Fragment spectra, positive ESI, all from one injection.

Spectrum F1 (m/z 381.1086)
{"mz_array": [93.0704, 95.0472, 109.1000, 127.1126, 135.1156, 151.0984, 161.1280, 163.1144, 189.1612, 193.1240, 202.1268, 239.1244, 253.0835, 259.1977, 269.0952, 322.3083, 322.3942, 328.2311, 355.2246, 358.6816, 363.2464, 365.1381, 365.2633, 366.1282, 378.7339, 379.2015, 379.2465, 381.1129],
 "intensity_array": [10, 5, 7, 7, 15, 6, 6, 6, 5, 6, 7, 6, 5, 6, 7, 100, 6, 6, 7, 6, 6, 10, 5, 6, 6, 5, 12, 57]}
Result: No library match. No formula scored well. Fragments with one fitting formula: 135.1156 C10H15+, 93.0704 C7H9+. Elutes at 381 s.

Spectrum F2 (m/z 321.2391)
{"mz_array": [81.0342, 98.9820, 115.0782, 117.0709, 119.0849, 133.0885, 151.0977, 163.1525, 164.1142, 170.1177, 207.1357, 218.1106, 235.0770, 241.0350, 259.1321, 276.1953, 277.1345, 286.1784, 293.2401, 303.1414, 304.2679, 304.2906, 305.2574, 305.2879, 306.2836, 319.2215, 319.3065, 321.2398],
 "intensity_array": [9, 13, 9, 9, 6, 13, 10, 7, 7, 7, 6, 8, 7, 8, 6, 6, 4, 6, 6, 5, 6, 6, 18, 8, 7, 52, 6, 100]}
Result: Tentative composition C18H34NaO3+. Another ion of the same compound would help confirm this. Elutes at 391 s.

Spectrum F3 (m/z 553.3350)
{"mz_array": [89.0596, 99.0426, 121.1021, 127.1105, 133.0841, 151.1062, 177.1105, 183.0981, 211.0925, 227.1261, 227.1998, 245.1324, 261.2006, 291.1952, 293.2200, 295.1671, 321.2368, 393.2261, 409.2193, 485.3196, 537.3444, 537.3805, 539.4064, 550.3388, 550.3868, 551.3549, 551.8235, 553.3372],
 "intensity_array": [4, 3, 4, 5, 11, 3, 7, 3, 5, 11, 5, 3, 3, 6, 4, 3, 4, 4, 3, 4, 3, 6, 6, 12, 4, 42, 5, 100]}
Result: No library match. No formula scored well. Fragments with one fitting formula: 151.1062 C5H15N2O3+, 89.0596 C4H9O2+. Elutes at 397 s.

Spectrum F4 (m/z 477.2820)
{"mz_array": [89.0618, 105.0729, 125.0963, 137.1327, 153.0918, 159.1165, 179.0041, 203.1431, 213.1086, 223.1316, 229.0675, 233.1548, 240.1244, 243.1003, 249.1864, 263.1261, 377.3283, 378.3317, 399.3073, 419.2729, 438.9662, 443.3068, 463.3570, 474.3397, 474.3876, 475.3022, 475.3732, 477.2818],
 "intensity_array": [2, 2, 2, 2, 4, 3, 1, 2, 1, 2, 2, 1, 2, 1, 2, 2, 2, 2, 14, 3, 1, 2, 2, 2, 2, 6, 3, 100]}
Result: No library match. No formula scored well. Fragments with one fitting formula: 159.1165 C12H15+, 137.1327 C10H17+, 125.0963 C8H13O+. Elutes at 401 s.

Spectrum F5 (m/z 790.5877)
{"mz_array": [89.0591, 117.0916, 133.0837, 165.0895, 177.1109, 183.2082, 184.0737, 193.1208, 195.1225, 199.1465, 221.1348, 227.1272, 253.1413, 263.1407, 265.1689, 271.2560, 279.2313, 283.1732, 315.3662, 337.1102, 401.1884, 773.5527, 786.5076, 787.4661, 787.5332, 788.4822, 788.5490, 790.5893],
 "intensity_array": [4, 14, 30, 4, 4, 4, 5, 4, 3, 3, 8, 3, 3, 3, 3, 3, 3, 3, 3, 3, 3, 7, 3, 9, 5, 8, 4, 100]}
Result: Tentative composition C39H84NO14+. The call may need more than this one scan. Elutes at 429 s.

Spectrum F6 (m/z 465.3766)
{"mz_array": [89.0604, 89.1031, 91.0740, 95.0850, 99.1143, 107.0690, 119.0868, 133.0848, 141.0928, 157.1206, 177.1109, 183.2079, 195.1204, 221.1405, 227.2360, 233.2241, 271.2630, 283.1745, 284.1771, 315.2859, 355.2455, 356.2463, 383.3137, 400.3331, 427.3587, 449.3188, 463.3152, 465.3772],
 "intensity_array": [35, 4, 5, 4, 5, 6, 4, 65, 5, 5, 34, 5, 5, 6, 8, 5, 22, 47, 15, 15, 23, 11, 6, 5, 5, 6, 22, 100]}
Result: Tentative composition C25H53O7+. Elutes at 433 s.
Peaks: 91.0740: C4H11O2+; 95.0850: C7H11+; 107.0690: C4H11O3+; 157.1206: C9H17O2+; 195.1204: C8H19O5+; 227.2360: C15H31O+; 233.2241: C17H29+; 271.2630: C17H35O2+; 283.1745: C12H27O7+; 315.2859: C19H39O3+; 383.3137: C23H43O4+ loss of C2H10O3; 465.3772: C25H53O7+ (precursor)
Chance of each structure for C25H52O7 [M+H]+: CCCCCCCCCCCCCOCCOCCOCCOCCOCCOCCO (30%); CC(C)CCCCCCCCCCOCCOCCOCCOCCOCCOCCO (4%); CCCCCCC(CCCCC)COCCOCCOCCOCCOCCOCCO (3%); not listed (63%)

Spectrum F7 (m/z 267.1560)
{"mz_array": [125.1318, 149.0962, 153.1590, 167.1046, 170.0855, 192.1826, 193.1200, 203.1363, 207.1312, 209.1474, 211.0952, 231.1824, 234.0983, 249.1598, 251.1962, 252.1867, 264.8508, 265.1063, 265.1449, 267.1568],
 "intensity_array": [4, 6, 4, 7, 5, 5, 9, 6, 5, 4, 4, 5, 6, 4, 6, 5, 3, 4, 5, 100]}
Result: Tentative composition C13H24NaO4+. Elutes at 441 s.

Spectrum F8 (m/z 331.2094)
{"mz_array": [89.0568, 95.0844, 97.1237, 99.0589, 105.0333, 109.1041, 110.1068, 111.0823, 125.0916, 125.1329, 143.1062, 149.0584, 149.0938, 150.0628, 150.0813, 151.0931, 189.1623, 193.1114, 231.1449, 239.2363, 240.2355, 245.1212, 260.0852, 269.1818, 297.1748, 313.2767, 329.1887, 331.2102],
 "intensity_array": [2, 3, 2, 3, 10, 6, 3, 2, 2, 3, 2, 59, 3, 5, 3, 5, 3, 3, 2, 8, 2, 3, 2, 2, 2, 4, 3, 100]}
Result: Tentative composition C17H31O6+. The call may need more than this one scan. Elutes at 443 s.
Peaks: 95.0844: C7H11+; 105.0333: C7H5O+; 125.1329: C9H17+; 143.1062: C8H15O2+; 149.0584: C9H9O2+; 189.1623: C14H21+; 331.2102: C17H31O6+ (precursor)

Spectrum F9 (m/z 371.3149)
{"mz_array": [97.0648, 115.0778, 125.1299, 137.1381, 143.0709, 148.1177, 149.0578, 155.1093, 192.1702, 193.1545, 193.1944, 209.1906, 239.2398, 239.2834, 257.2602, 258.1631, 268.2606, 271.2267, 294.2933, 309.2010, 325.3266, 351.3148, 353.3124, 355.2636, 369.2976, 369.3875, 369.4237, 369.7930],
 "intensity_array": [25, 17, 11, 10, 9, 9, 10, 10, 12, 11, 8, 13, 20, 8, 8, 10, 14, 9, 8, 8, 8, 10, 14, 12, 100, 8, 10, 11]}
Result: Tentative composition C22H43O4+. Elutes at 445 s.

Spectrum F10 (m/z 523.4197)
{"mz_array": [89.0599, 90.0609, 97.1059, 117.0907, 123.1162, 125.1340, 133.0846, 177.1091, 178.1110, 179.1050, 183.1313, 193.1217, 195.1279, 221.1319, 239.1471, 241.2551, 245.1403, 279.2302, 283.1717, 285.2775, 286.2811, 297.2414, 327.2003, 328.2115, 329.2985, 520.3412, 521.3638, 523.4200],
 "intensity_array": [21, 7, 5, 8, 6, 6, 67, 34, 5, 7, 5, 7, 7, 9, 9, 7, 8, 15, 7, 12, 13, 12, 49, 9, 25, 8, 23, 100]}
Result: Likely formula C28H58O8 ([M+H]+, ion C28H59O8+). Class: Organooxygen compounds. Elutes at 454 s.
Peaks: 117.0907: C6H13O2+; 123.1162: C9H15+; 179.1050: C11H15O2+; 193.1217: C12H17O2+; 239.1471: C10H23O6+; 279.2302: C18H31O2+; 283.1717: C12H27O7+; 285.2775: C18H37O2+; 327.2003: C14H31O8+; 523.4200: C28H59O8+ (precursor)
Chance of each structure for C28H58O8 [M+H]+: CCCCCCCCCCCCCCOCCOCCOCCOCCOCCOCCOCCO (38%); CC(C)(C)OCCCCCCCCCCCCOCCOCCOCCOCCOCCOCCO (7%); not listed (55%)

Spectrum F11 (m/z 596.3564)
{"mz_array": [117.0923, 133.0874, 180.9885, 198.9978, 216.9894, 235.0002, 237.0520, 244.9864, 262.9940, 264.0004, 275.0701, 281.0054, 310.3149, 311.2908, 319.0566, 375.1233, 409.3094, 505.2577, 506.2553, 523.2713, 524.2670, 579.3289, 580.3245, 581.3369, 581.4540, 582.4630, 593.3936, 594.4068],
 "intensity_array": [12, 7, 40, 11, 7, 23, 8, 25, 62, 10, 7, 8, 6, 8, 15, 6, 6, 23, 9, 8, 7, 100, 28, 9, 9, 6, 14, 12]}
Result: Tentative composition C28H55NO10P+. Elutes at 463 s.
Peaks: 180.9885: C4H6O6P+; 198.9978: C4H8O7P+; 216.9894: C7H6O6P+; 311.2908: C20H39O2+; 579.3289: C28H52O10P+ loss of NH3; 580.3245: C27H51NO10P+ loss of CH4

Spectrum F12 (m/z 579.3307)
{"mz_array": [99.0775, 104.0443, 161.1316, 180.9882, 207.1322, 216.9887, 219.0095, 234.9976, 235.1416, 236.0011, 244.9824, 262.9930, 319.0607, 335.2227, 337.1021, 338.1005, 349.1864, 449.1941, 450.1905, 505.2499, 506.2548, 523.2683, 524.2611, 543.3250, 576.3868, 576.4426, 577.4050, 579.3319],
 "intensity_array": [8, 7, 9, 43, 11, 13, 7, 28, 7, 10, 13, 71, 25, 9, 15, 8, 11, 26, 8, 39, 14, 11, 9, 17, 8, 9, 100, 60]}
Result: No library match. No formula scored well. Neutral losses: C4H8 to 523.2683. Fragments with one fitting formula: 161.1316 C12H17+. Elutes at 464 s.

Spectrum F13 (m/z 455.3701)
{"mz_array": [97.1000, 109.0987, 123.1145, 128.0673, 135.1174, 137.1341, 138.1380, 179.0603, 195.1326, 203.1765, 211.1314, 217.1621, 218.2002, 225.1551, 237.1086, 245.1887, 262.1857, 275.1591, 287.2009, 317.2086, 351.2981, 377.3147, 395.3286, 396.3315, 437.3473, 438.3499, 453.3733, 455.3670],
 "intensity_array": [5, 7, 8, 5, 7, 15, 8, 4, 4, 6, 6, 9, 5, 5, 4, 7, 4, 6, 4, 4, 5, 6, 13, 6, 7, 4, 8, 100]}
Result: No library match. No formula scored well. Fragments with one fitting formula: 135.1174 C10H15+, 97.1000 C7H13+. Elutes at 490 s.

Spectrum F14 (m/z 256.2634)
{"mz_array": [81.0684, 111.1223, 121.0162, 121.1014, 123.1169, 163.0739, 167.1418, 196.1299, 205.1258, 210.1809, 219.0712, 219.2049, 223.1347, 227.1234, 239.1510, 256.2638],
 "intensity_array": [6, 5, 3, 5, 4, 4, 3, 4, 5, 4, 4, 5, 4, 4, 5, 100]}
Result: Tentative composition C16H34NO+. Elutes at 491 s.

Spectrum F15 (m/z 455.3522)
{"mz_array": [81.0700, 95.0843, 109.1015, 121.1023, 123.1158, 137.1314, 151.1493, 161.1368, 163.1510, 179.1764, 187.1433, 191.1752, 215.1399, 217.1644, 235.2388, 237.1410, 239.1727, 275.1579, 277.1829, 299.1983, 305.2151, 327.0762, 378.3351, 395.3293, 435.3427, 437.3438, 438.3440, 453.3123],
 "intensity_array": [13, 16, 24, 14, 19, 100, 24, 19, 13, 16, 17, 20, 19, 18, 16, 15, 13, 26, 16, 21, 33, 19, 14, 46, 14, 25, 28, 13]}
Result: Ion formula C30H47O3+; adduct and structure open. Elutes at 492 s.

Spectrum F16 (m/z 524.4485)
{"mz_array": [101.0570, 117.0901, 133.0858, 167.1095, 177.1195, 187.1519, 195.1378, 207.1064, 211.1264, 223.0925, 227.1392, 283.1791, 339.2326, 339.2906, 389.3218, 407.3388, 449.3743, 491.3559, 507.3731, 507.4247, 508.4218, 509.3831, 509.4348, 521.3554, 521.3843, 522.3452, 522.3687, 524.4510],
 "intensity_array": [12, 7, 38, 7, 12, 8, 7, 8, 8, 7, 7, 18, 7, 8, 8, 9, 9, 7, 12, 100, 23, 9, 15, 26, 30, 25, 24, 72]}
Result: Tentative composition C28H62NO7+. This scan alone may not settle the call. Elutes at 496 s.

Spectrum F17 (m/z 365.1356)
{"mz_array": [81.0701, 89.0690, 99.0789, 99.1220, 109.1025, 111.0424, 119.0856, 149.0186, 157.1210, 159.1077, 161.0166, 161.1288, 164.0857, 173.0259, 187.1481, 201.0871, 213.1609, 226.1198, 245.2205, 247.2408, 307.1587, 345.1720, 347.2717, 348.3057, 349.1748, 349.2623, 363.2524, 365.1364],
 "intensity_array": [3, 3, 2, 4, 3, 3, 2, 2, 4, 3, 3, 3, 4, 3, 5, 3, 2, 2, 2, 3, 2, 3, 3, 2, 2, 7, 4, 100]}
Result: Tentative composition C20H22NaO5+. Elutes at 497 s.

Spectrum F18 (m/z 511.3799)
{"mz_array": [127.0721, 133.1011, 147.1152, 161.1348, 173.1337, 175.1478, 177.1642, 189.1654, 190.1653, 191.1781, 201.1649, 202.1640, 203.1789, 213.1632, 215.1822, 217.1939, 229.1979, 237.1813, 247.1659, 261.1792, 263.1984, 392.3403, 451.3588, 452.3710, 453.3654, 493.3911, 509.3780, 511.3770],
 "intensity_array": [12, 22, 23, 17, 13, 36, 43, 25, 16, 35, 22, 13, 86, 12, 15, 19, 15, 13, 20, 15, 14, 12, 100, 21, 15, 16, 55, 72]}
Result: Tentative composition C33H51O4+. Elutes at 500 s.

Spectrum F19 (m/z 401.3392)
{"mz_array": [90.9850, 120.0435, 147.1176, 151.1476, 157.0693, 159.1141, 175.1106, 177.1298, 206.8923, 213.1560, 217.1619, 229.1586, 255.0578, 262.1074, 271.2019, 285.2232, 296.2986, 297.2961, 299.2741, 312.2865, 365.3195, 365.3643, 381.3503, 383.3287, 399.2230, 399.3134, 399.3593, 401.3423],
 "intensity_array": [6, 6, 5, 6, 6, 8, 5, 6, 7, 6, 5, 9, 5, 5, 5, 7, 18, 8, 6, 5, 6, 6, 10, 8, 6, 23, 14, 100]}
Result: Tentative composition C27H45O2+. This scan alone may not settle the call. Elutes at 509 s.

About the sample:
Source given for the study: Homo sapiens
Mass spectrometer: maXis
Preparation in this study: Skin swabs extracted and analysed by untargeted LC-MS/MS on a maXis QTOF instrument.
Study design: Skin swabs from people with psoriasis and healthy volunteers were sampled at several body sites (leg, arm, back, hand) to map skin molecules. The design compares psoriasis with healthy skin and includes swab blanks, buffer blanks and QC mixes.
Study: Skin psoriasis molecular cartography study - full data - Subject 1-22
